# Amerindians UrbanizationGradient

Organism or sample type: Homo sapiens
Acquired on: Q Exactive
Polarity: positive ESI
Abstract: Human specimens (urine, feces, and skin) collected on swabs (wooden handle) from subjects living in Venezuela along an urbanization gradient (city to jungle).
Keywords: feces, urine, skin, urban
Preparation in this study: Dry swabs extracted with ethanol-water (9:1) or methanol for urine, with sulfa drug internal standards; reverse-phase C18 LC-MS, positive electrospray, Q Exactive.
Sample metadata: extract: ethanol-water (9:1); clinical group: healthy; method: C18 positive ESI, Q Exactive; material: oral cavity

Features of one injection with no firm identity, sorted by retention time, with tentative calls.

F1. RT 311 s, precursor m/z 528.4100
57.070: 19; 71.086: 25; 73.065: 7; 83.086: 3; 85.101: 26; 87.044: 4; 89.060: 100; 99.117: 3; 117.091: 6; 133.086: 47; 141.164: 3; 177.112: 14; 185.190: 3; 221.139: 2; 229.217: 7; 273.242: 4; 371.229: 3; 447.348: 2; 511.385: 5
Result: [M+NH4]+ of C26H54O9; probably CCCCCCCCCCOCCOCCOCCOCCOCCOCCOCCOCCO or a near isomer. Class: Organooxygen compounds.
Possible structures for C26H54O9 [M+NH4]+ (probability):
- CCCCCCCCCCOCCOCCOCCOCCOCCOCCOCCOCCO 71%
- something else 29%

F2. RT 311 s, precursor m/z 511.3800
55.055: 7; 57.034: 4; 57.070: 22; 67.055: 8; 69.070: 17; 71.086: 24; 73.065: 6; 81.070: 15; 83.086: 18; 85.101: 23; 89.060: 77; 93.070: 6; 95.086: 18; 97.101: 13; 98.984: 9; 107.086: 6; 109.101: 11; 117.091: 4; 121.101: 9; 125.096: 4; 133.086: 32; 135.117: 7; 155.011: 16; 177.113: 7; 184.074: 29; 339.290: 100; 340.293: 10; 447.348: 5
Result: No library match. No confident formula. Small ions: 95.086 C7H11+, 89.060 C4H9O2+, 85.101 C6H13+, 83.086 C6H11+, 81.070 C6H9+, 71.086 C5H11+, 69.070 C5H9+, 57.070 C4H9+. Possible markers: 89.060 (polyethylene glycol unit).

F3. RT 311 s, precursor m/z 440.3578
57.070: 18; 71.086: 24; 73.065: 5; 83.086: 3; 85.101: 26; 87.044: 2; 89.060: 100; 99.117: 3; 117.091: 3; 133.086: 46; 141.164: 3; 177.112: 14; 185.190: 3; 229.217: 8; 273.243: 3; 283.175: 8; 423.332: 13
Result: [M+NH4]+ of C22H46O7; a weak lead is CCCCCCCCCCOCCOCCOCCOCCOCCOCCO or something close to it. Class: Organooxygen compounds.
Possible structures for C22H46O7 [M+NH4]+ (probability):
- CCCCCCCCCCOCCOCCOCCOCCOCCOCCO 64%
- CC(C)CCCCCCCOCCOCCOCCOCCOCCOCCO 6%
- something else 30%
